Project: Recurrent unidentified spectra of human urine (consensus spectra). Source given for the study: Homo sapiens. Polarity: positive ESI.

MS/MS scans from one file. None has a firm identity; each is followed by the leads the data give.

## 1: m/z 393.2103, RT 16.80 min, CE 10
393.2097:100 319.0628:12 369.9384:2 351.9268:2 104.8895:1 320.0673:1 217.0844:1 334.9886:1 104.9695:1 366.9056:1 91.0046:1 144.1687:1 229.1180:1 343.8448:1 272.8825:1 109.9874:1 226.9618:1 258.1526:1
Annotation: The ion is C16H34NaO9+. This ion alone may not settle the call.

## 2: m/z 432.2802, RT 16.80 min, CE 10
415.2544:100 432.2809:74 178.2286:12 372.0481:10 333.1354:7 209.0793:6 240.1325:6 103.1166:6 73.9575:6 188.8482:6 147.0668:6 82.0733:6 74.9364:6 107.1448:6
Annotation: [M+NH4]+ of C18H38O10, probably Nonaethylene glycol, OCCOCCOCCOCCOCCOCCOCCOCCOCCO. Class: Organooxygen compounds. This scan alone may not settle the call. (p = 0.71).
Ranked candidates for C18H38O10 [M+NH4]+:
- Nonaethylene glycol, OCCOCCOCCOCCOCCOCCOCCOCCOCCO (71%)
- other (29%)
Peaks:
- 432.2809 = C18H42NO10+ (precursor)
- 415.2544 = C18H39O10+ (loss of NH3)

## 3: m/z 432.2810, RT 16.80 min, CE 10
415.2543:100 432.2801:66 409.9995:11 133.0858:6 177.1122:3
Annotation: [M+NH4]+ of C18H38O10, probably Nonaethylene glycol, OCCOCCOCCOCCOCCOCCOCCOCCOCCO. Class: Organooxygen compounds. This scan alone may not settle the call. (p = 0.71).
Ranked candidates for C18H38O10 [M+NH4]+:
- Nonaethylene glycol, OCCOCCOCCOCCOCCOCCOCCOCCOCCO (71%)
- other (29%)
Peaks:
- 432.2801 = C18H42NO10+ (precursor)
- 415.2543 = C18H39O10+ (loss of NH3)
- 133.0858 = C6H13O3+ (*CCOCCOCCO)

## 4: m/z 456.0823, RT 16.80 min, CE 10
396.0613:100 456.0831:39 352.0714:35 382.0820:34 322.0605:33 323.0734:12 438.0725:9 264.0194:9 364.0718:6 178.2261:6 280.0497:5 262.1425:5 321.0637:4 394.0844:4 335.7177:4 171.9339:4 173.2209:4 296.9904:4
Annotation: Neutral losses: C2H4O2 to 396.0613, C2H2O3 to 382.0820. Tentative formulas, best first: C20H20NNaO8P+ 0.44. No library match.

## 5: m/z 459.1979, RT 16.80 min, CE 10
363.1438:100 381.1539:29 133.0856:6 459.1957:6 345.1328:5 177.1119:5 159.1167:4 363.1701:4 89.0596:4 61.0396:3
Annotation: Best ion formula, uncertain: C20H31N2O10+. This scan alone may not settle the call. (p = 0.70).
Peaks:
- 459.1957 = C20H31N2O10+ (precursor)
- 381.1539 = C19H25O8+ (loss of CH6N2O2)
- 363.1438 = C19H23O7+ (loss of CH8N2O3)
- 345.1328 = C19H21O6+ (loss of CH10N2O4)
- 177.1119 = C8H17O4+
- 159.1167 = C12H15+
- 133.0856 = C6H13O3+

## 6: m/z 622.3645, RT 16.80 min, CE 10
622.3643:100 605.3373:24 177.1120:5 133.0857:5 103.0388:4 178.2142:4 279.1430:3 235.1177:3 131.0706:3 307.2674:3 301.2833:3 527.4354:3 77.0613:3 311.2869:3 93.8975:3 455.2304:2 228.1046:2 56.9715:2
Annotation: Neutral losses: NH3 to 605.3373. Fragments with one fitting formula: 133.0857 C6H13O3+, 131.0706 C6H11O3+, 103.0388 C4H7O3+. Formula: undetermined. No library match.

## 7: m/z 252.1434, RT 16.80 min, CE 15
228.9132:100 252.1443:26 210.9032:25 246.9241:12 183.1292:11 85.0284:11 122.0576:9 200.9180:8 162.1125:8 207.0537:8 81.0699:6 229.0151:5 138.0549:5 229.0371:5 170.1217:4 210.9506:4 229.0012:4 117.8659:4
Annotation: Fragments with one fitting formula: 162.1125 C7H16NO3+, 81.0699 C6H9+. Formula: undetermined. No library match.

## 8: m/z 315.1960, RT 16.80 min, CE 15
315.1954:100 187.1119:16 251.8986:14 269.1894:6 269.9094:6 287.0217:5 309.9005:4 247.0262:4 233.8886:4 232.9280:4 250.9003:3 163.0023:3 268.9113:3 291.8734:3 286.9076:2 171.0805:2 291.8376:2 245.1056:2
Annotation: Tentatively CC(C)c1ccc2c(c1)C(=O)CC1C(C)(C(=O)O)CCCC21C or a related isomer (C20H26O3, [M+H]+).

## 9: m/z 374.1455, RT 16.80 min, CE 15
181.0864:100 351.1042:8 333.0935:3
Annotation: C16H24NO9+; most likely C16H20O9 as [M+NH4]+. No structure assigned. Class: Organooxygen compounds. This scan alone may not settle the call. (p = 0.91).
Peaks:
- 181.0864 = C10H13O3+ (loss of C6H11NO6)

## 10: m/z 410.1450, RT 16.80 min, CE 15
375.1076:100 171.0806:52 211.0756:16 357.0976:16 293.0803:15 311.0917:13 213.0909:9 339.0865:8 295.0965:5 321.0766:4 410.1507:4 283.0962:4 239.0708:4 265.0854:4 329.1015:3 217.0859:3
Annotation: Best ion formula, uncertain: C19H24NO9+. This scan alone may not settle the call. (p = 0.86).
Peaks:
- 375.1076 = C19H19O8+ (loss of H2O + NH3)
- 357.0976 = C19H17O7+ (loss of 2 H2O + NH3)
- 339.0865 = C19H15O6+ (loss of H9NO3)
- 321.0766 = C19H13O5+ (loss of H11NO4)
- 311.0917 = C18H15O5+ (loss of CH9NO4)
- 295.0965 = C18H15O4+ (loss of CH9NO5)
- 213.0909 = C14H13O2+ (loss of C5H11NO7)
- 211.0756 = C14H11O2+ (loss of C5H13NO7)
- 171.0806 = C12H11O+

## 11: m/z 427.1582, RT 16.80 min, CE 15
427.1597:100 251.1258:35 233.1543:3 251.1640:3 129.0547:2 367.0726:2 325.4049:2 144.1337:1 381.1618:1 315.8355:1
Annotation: C18H28NaO10+; most likely C18H28O10 as [M+Na]+. No structure assigned. (p = 0.87).
Peaks:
- 427.1597 = C18H28NaO10+ (precursor)
- 251.1640 = C15H23O3+ (loss of C3H5NaO7)
- 251.1258 = C12H20NaO4+ (loss of C6H8O6)
- 233.1543 = C15H21O2+ (loss of C3H7NaO8)
- 129.0547 = C6H9O3+

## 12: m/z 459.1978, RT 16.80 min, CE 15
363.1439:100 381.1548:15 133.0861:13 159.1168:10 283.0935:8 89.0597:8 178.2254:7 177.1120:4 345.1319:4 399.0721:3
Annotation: Best ion formula, uncertain: C20H31N2O10+. This scan alone may not settle the call. (p = 0.70).
Peaks:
- 381.1548 = C19H25O8+ (loss of CH6N2O2)
- 363.1439 = C19H23O7+ (loss of CH8N2O3)
- 283.0935 = C12H15N2O6+ (loss of C8H16O4)
- 177.1120 = C8H17O4+
- 159.1168 = C12H15+
- 133.0861 = C6H13O3+
- 89.0597 = C4H9O2+

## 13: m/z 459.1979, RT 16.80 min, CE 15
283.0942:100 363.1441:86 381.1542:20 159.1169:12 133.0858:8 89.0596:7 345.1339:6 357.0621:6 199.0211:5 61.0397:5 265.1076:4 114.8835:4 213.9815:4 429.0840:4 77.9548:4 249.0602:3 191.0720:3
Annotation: Best ion formula, uncertain: C20H31N2O10+. This scan alone may not settle the call. (p = 0.70).
Peaks:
- 381.1542 = C19H25O8+ (loss of CH6N2O2)
- 363.1441 = C19H23O7+ (loss of CH8N2O3)
- 345.1339 = C19H21O6+ (loss of CH10N2O4)
- 265.1076 = C14H17O5+ (loss of C6H14N2O5)
- 159.1169 = C12H15+
- 133.0858 = C6H13O3+
- 89.0596 = C4H9O2+

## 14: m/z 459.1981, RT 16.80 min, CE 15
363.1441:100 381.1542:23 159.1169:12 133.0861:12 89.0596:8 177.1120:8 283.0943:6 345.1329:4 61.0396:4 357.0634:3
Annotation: Best ion formula, uncertain: C20H31N2O10+. This scan alone may not settle the call. (p = 0.70).
Peaks:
- 381.1542 = C19H25O8+ (loss of CH6N2O2)
- 363.1441 = C19H23O7+ (loss of CH8N2O3)
- 345.1329 = C19H21O6+ (loss of CH10N2O4)
- 177.1120 = C8H17O4+
- 159.1169 = C12H15+
- 133.0861 = C6H13O3+
- 89.0596 = C4H9O2+

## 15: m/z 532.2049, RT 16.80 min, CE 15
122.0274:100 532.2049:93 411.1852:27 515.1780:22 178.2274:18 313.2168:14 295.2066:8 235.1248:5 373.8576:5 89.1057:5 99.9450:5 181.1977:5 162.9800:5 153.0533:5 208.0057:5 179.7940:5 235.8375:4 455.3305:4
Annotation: Best ion formula, uncertain: C24H38NO8S2+. (p = 0.62).
Peaks:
- 532.2049 = C24H38NO8S2+ (precursor)
- 515.1780 = C24H35O8S2+ (loss of NH3)
- 411.1852 = C21H31O6S+ (loss of C3H7NO2S)
- 313.2168 = C21H29O2+
- 295.2066 = C21H27O+
- 208.0057 = C9H6NO3S+
- 122.0274 = C3H8NO2S+

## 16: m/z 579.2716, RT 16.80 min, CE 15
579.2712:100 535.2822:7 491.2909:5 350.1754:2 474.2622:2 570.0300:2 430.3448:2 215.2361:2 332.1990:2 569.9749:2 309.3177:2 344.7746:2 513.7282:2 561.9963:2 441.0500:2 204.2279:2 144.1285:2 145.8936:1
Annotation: Best ion formula, uncertain: C32H39N2O8+. This ion alone may not settle the call.

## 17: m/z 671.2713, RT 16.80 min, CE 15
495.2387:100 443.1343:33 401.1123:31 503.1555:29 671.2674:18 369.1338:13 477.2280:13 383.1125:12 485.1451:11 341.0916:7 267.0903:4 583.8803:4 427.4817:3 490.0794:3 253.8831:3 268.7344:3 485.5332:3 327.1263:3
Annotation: Neutral losses: C6H8O6 to 495.2387. Tentative formulas, best first: C36H39N4O9+ 0.10. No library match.

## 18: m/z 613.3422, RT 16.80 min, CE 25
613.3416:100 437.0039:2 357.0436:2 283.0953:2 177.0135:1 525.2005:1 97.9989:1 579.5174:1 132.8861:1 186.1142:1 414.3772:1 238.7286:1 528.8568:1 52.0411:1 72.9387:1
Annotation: Best ion formula, uncertain: C26H54NaO14+. This ion alone may not settle the call.

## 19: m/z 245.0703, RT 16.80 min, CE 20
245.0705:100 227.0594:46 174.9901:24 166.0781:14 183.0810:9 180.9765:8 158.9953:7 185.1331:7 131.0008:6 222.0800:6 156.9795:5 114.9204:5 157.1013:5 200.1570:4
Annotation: Neutral losses: H2O to 227.0594. Formula: undetermined. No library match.

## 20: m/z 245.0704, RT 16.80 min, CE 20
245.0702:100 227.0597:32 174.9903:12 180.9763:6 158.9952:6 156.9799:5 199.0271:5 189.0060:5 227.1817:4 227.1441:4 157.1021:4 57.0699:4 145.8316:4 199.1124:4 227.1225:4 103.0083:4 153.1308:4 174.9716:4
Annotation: Neutral losses: H2O to 227.0597. Fragments with one fitting formula: 57.0699 C4H9+. Formula: undetermined. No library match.

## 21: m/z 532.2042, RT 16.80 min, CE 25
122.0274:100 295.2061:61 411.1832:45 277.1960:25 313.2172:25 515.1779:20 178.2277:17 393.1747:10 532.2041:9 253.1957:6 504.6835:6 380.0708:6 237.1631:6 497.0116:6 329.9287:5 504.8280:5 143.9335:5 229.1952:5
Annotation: Best ion formula, uncertain: C24H38NO8S2+. (p = 0.62).
Peaks:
- 532.2041 = C24H38NO8S2+ (precursor)
- 515.1779 = C24H35O8S2+ (loss of NH3)
- 411.1832 = C21H31O6S+ (loss of C3H7NO2S)
- 393.1747 = C21H29O5S+ (loss of C3H9NO3S)
- 313.2172 = C21H29O2+
- 295.2061 = C21H27O+
- 277.1960 = C21H25+
- 253.1957 = C19H25+
- 229.1952 = C17H25+
- 122.0274 = C3H8NO2S+

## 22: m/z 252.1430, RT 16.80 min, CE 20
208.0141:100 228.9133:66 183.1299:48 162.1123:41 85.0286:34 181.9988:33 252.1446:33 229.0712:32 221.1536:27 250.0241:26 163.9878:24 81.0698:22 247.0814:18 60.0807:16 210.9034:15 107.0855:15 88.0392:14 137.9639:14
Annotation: Fragments with one fitting formula: 162.1123 C7H16NO3+, 107.0855 C8H11+, 88.0392 C3H6NO2+, 81.0698 C6H9+, 60.0807 C3H10N+. Formula: undetermined. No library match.

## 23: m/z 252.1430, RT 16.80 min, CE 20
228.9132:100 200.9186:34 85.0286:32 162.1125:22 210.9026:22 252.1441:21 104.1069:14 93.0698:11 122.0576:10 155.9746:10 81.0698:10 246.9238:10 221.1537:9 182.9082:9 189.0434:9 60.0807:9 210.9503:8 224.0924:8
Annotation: Fragments with one fitting formula: 162.1125 C7H16NO3+, 104.1069 C5H14NO+, 93.0698 C7H9+, 81.0698 C6H9+, 60.0807 C3H10N+. Formula: undetermined. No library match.

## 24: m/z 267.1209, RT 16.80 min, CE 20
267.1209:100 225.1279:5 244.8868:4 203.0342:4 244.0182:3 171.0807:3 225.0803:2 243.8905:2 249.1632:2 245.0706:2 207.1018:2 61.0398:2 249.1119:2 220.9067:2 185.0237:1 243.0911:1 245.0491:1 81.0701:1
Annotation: Fragments with one fitting formula: 81.0701 C6H9+. Formula: undetermined. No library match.

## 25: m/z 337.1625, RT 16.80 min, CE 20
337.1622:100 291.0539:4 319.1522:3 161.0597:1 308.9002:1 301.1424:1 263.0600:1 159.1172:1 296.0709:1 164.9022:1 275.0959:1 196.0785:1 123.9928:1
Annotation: Best ion formula, uncertain: C16H26NaO6+.
